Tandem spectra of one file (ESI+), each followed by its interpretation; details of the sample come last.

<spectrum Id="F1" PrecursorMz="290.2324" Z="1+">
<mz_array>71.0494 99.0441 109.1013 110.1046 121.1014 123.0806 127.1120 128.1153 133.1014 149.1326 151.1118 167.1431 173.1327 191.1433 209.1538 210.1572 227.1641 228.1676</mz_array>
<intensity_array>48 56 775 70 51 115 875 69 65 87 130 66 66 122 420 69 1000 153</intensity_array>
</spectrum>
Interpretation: Likely formula C15H28O4 ([M+NH4]+, ion C15H32NO4+). Retention time: 170 s.

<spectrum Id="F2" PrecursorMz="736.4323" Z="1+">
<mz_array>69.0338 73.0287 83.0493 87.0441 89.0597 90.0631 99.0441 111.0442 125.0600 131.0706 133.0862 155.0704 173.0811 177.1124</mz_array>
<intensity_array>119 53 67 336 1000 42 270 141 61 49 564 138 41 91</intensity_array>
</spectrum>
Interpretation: Likely formula C32H62O17 ([M+NH4]+, ion C32H66NO17+). Retention time: 171 s.
Chance of each structure for C32H62O17 [M+NH4]+: OCCOCCOCCOCCOCCOCCOCCOC1COC2C(OCCOCCOCCOCCOCCOCCO)COC12 (in silico) (12%) | something else (88%)

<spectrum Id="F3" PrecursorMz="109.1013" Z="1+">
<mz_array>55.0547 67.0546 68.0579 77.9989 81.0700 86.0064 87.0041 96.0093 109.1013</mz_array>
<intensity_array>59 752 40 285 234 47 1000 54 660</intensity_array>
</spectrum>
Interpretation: Composition C8H13+; not identified further. This scan alone may not settle the call. Retention time: 171 s.

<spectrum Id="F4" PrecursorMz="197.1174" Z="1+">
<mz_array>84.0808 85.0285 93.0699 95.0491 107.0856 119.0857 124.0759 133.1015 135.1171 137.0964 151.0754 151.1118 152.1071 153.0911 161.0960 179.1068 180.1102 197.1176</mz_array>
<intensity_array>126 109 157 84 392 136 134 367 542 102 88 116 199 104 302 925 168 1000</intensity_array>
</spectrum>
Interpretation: Mass differences fit H2O to 179.1068, 2 H2O to 161.0960, CH2O2 to 151.1118, CH2O2 + H2O to 133.1015. By mass alone: 152.1071 C9H14NO+, 135.1171 C10H15+, 133.1015 C10H13+, 107.0856 C8H11+, 93.0699 C7H9+. Retention time: 172 s.

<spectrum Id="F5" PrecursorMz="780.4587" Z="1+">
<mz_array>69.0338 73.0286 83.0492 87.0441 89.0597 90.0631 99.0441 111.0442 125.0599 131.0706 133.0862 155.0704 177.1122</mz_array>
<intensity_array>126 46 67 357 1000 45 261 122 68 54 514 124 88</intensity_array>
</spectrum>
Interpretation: By mass alone: 133.0862 C6H13O3+, 99.0441 C5H7O2+, 89.0597 C4H9O2+, 87.0441 C4H7O2+, 69.0338 C4H5O+. Possible markers: 133.0862 (polyethylene glycol unit), 89.0597 (polyethylene glycol unit). Retention time: 173 s.

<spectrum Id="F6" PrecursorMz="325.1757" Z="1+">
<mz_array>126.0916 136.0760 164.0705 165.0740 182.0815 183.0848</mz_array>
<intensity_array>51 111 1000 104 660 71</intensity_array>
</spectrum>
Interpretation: Ion formula probably C16H25N2O5+. Another ion of the same compound would help confirm this. Retention time: 174 s.

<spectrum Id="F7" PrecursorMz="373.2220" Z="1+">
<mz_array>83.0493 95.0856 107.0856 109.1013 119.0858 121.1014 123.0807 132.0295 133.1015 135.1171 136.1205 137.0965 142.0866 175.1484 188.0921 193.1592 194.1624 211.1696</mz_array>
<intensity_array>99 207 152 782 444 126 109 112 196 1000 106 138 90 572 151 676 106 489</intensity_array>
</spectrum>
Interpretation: Likely formula C19H32O7 ([M+H]+, ion C19H33O7+). Likely class: Fatty Acyls. Retention time: 180 s.
Chance of each structure for C19H32O7 [M+H]+: CC1=CC(=O)CC(C)(C)C1CCC(C)OC1OC(CO)C(O)C(O)C1O (12%) | something else (88%)

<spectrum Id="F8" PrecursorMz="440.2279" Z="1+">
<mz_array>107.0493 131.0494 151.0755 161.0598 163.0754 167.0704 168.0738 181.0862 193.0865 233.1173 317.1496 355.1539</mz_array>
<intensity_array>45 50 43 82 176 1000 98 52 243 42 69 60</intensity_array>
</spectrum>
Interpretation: Tentatively 5,5'-Dimethoxysecoisolariciresinol, COc1cc(CC(CO)C(CO)Cc2cc(OC)c(O)c(OC)c2)cc(OC)c1O (C22H30O8, [M+NH4]+). Likely class: Dibenzylbutane lignans. Retention time: 180 s.
Chance of each structure for C22H30O8 [M+NH4]+: 5,5'-Dimethoxysecoisolariciresinol, COc1cc(CC(CO)C(CO)Cc2cc(OC)c(O)c(OC)c2)cc(OC)c1O (52%) | something else (48%)

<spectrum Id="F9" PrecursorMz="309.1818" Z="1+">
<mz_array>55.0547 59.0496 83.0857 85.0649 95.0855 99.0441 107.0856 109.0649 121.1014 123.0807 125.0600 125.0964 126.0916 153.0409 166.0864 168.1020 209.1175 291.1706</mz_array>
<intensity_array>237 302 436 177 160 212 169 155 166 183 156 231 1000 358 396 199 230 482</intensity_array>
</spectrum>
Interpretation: Ion formula probably C16H25N2O4+. This scan alone may not settle the call. Retention time: 182 s.

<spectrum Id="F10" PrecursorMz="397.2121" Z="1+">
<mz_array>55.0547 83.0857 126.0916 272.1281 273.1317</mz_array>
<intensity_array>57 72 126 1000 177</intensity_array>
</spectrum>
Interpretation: Ion formula probably C23H29N2O4+. Retention time: 183 s.

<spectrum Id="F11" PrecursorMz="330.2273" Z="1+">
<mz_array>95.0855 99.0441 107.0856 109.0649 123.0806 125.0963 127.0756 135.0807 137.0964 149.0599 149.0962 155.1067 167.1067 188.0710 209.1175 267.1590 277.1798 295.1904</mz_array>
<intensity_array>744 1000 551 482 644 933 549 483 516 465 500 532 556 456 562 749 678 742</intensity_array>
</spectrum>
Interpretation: Ion formula probably C17H32NO5+. Retention time: 183 s.

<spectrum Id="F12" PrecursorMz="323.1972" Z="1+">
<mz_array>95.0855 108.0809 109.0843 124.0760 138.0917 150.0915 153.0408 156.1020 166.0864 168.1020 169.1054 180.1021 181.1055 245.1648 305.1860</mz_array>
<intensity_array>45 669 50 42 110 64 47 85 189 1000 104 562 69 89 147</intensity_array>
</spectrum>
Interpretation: Ion formula probably C17H27N2O4+. Retention time: 186 s.

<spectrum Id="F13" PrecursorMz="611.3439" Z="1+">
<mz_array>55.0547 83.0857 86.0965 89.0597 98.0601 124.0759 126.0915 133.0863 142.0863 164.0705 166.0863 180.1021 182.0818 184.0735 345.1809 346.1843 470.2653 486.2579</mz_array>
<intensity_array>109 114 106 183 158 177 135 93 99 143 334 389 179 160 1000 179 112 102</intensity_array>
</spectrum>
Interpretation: Likely formula C33H46N4O7 ([M+H]+, ion C33H47N4O7+). Likely class: Tetrapyrroles and derivatives. Retention time: 189 s.
Chance of each structure for C33H46N4O7 [M+H]+: CCC1C(C=C2NC(Cc3[nH]c(CC4NC(=O)C(C(C)O)=C4C)c(C)c3CCC(=O)O)=C(CCC(=O)O)C2C)NC(=O)C1C (9%) | CCC1C(CC2=NC(Cc3[nH]c(CC4NC(=O)C(CCO)=C4C)c(C)c3CCC(=O)O)C(CCC(=O)O)=C2C)NC(=O)C1C (in silico) (7%) | CCC1=C(C)C(Cc2[nH]c(Cc3[nH]c(CC4NC(=O)C(C)C4CCO)c(C)c3CCC(=O)O)c(CCC(=O)O)c2C)NC1=O (in silico) (4%) | something else (80%)

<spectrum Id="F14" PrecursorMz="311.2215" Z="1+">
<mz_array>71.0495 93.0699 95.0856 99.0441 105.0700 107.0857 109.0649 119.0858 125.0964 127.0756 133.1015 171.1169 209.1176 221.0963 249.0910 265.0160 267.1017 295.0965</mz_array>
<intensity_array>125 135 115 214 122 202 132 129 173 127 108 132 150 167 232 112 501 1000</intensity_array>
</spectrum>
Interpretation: Ion formula probably C18H31O4+. Retention time: 190 s.

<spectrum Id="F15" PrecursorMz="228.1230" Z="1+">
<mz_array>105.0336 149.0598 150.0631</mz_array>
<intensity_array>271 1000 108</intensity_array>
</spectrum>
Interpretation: [M+NH4]+ of C11H14O4, probably 2-(2-Hydroxyethoxy)ethyl benzoate, O=C(OCCOCCO)c1ccccc1. Likely class: Benzene and substituted derivatives. Retention time: 192 s.
Chance of each structure for C11H14O4 [M+NH4]+: 2-(2-Hydroxyethoxy)ethyl benzoate, O=C(OCCOCCO)c1ccccc1 (82%) | something else (18%)

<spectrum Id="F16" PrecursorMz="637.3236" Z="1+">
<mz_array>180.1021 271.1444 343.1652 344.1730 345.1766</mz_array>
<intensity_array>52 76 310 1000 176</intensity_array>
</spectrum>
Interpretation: Likely formula C17H22N2O4 ([2M+H]+, ion C34H45N4O8+). Another ion of the same compound would help confirm this. Retention time: 193 s.

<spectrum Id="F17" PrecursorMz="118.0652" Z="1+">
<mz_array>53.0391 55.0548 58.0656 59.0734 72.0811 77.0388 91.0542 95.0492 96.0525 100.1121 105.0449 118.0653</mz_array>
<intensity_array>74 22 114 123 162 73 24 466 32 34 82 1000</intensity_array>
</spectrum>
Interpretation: Composition C8H8N+; not identified further. Retention time: 193 s.

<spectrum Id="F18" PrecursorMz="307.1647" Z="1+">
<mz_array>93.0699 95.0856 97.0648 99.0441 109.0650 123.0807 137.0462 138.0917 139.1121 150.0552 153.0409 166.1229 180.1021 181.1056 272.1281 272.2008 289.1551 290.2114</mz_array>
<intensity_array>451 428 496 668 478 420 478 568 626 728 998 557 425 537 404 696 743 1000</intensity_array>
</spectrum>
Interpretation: Ion formula probably C16H23N2O4+. This scan alone may not settle the call. Retention time: 193 s.

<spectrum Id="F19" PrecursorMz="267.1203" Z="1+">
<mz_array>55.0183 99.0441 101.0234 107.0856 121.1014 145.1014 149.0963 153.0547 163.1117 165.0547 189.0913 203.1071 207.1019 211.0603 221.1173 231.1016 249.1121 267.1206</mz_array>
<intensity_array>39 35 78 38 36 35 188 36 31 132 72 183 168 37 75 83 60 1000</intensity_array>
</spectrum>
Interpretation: Likely formula C12H20O5 ([M+Na]+, ion C12H20NaO5+). This scan alone may not settle the call. Retention time: 196 s.

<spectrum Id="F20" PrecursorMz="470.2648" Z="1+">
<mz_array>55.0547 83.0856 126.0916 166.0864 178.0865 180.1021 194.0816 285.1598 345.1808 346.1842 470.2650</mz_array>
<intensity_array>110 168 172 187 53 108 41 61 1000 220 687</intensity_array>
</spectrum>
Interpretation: Ion formula probably C26H36N3O5+. May be an in-source fragment. Retention time: 196 s.

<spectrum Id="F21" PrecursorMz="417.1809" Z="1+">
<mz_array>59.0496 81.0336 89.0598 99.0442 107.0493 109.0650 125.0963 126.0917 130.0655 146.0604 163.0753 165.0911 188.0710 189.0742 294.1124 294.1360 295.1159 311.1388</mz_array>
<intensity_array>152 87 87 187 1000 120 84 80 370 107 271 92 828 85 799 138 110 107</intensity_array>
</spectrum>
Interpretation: Likely formula C25H24N2O4 ([M+H]+, ion C25H25N2O4+). Retention time: 196 s.

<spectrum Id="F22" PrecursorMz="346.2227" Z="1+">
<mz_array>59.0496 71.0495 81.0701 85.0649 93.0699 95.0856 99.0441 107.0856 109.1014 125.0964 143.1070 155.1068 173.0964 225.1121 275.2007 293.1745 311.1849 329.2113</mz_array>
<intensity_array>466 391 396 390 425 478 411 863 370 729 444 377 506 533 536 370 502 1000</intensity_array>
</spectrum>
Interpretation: Composition C17H32NO6+; not identified further. This scan alone may not settle the call. Retention time: 197 s.

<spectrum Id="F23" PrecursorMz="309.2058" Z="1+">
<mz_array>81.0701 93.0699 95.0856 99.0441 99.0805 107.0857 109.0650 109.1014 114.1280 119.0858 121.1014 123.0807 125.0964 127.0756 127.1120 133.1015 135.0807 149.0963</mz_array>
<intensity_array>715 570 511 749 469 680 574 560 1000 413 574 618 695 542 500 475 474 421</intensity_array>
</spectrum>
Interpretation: Ion formula probably C18H29O4+. Retention time: 198 s.

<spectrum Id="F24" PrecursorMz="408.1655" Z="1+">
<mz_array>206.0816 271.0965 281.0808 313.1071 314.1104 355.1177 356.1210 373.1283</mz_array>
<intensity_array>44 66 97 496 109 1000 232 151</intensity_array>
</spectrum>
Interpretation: Tentatively COc1cc(CCC(=O)O)cc(-c2cc(CCC(=O)O)cc(OC)c2O)c1O (C20H22O8, [M+NH4]+). Likely class: Phenylpropanoic acids. Retention time: 198 s.
Chance of each structure for C20H22O8 [M+NH4]+: COc1cc(CCC(=O)O)cc(-c2cc(CCC(=O)O)cc(OC)c2O)c1O (64%) | something else (36%)

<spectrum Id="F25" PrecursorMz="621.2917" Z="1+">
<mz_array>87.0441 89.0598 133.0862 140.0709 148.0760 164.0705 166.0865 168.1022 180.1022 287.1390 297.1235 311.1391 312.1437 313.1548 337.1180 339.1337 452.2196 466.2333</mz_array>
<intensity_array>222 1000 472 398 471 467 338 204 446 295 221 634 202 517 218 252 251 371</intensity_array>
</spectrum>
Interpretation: By mass alone: 168.1022 C9H14NO2+, 140.0709 C7H10NO2+, 133.0862 C6H13O3+, 89.0598 C4H9O2+, 87.0441 C4H7O2+. Possible markers: 133.0862 (polyethylene glycol unit), 89.0598 (polyethylene glycol unit). Retention time: 199 s.

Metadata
Organism or sample type: Homo sapiens
Mass spectrometer: Q Exactive
Study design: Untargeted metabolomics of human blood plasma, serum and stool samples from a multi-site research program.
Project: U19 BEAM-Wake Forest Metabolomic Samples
